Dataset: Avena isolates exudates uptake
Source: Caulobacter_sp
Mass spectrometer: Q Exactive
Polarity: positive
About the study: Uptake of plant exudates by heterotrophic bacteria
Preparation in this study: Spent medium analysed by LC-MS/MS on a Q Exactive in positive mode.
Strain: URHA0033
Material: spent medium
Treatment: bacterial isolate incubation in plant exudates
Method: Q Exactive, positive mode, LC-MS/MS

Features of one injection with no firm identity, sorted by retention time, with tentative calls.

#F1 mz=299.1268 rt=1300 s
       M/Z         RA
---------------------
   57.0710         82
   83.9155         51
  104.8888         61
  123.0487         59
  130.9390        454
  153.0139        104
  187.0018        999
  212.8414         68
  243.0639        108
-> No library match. Formula: undetermined. Small ions: 57.0710 C4H9+.

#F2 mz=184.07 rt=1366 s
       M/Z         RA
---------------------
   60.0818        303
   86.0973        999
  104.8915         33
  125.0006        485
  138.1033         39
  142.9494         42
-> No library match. Formula: undetermined. Small ions: 60.0818 C3H10N+.

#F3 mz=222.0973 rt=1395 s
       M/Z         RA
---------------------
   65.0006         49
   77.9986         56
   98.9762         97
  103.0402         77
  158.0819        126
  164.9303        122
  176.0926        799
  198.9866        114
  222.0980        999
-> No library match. Formula: undetermined. Small ions: 158.0819 C7H12NO3+, 103.0402 C4H7O3+.
